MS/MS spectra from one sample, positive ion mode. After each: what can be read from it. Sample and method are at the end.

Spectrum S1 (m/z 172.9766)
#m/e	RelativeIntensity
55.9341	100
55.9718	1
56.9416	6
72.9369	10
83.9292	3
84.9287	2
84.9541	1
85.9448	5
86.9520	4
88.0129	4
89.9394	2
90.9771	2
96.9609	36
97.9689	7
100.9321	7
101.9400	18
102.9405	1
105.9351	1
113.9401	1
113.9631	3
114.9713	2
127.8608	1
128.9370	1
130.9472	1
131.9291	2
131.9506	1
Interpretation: Reads as inorganic or metal-containing ion. tR 11 s.

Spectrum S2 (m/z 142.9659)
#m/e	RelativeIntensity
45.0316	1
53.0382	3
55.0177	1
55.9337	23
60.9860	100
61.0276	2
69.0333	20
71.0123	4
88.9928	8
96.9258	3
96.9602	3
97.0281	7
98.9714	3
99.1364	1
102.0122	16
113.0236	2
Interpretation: Best ion formula, uncertain: C3H5Cl2O2+. This scan alone may not settle the call. Some main peaks are unassigned, so the spectrum may be mixed. tR 12 s.

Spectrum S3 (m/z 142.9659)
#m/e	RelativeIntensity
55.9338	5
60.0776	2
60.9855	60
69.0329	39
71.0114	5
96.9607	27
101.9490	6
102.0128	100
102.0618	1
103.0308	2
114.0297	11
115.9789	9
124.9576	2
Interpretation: Best ion formula, uncertain: C3H5Cl2O2+. Some main peaks are unassigned, so the spectrum may be mixed. tR 12 s.

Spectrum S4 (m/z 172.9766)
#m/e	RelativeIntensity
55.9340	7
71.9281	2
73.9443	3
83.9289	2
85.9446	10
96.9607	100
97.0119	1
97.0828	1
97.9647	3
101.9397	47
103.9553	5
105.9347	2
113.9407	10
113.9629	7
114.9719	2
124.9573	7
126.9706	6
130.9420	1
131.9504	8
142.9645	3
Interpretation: Reads as inorganic or metal-containing ion. tR 13 s.

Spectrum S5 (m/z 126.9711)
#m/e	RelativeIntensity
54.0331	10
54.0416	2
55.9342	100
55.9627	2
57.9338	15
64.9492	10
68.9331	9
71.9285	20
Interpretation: Best ion formula, uncertain: C3H5Cl2O+. This scan alone may not settle the call. Some main peaks are unassigned, so the spectrum may be mixed. tR 10 s.

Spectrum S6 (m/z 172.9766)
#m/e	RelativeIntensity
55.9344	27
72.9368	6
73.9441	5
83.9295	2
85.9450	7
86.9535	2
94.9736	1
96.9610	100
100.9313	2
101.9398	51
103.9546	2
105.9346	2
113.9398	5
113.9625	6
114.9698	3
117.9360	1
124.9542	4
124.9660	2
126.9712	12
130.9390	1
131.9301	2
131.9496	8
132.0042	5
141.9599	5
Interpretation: Reads as inorganic or metal-containing ion. tR 11 s.

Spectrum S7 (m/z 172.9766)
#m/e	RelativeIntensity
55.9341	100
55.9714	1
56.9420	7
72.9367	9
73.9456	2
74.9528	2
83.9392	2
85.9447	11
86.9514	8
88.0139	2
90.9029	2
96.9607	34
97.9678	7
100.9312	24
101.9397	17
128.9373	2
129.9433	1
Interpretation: Reads as inorganic or metal-containing ion. tR 10 s.

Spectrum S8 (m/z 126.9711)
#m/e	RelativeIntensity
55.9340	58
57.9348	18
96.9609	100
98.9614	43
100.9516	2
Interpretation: Reads as inorganic or metal-containing ion. tR 11 s.

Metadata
Organism or sample type: Aspergillus section Flavi
Instrument: Agilent Quadrupole Time-of-Flight LC/MS
Study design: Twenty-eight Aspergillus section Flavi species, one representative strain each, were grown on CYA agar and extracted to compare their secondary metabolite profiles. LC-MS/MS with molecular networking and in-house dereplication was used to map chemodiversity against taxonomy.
Medium: Czapek yeast agar (CYA)
Extract: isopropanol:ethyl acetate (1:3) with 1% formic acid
Time: 7 days
Material: agar culture plugs
Study: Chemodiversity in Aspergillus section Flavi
